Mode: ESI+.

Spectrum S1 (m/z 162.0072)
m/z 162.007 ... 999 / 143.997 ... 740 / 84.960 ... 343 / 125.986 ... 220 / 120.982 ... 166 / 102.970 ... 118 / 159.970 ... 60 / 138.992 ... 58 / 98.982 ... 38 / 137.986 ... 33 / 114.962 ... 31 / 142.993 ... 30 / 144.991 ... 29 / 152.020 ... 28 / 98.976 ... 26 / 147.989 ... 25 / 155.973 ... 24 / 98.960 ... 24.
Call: Reads as inorganic or metal-containing ion. Eluted at 10.0 min.

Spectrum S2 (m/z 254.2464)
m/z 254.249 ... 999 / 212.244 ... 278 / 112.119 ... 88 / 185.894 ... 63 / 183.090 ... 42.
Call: Ion formula probably C16H32NO+. This scan alone may not settle the call. Eluted at 9.9 min.

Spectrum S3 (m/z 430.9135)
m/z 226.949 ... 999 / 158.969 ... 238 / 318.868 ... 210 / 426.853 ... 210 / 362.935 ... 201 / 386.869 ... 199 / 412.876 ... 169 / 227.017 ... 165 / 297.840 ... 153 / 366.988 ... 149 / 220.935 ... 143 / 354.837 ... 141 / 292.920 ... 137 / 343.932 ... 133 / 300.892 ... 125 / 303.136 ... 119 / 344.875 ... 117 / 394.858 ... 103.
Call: Reads as inorganic or metal-containing ion. This scan alone may not settle the call. Eluted at 10.0 min.

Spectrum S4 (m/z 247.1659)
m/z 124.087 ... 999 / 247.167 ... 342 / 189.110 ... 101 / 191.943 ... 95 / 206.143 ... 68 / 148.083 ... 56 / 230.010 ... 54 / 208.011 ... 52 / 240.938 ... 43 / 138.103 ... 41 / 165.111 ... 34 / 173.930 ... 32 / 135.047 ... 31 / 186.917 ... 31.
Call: Ion formula probably C12H19N6+. This scan alone may not settle the call. Eluted at 10.0 min.
Peak assignments: 247.167 C12H19N6+ (precursor); 206.143 C10H16N5+ (loss of C2H3N); 138.103 C7H12N3+; 124.087 C6H10N3+

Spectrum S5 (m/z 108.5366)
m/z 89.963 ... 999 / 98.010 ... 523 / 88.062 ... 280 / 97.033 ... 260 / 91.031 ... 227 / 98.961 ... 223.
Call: Reads as inorganic or metal-containing ion. This scan alone may not settle the call. Eluted at 10.0 min.

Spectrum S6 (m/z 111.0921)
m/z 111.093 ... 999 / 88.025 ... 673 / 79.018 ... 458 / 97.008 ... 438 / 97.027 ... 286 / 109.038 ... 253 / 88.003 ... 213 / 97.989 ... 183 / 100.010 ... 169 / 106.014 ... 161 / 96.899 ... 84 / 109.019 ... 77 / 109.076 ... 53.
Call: Ion formula probably C6H11N2+. This scan alone may not settle the call. Some main peaks are unassigned, so the spectrum may be mixed. Eluted at 10.0 min.

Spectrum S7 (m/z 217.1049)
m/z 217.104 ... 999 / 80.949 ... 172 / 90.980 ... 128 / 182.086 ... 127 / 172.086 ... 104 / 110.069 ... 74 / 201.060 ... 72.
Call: Reads as inorganic or metal-containing ion. This scan alone may not settle the call. Eluted at 9.9 min.

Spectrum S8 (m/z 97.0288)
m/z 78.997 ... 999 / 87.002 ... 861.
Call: Ion formula probably C5H5O2+. This scan alone may not settle the call. Eluted at 10.0 min.

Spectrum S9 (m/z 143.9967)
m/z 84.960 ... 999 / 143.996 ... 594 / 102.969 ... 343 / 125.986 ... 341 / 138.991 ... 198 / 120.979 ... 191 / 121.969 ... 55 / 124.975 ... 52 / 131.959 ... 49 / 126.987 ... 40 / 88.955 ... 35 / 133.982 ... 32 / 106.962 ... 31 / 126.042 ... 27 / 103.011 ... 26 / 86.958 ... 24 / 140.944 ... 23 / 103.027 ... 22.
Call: Reads as inorganic or metal-containing ion. Eluted at 10.0 min.

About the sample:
Organism: Homo sapiens
MS platform: maXis
Preparation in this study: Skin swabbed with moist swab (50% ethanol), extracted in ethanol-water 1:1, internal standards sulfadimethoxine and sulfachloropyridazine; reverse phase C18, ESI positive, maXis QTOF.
Clinical group: healthy
Extract: ethanol-water 1:1
Method: C18 reverse phase, ESI positive, maXis
Material: facial skin swab
Data set: Shiseido skin samples
Tags: skin, beauty products
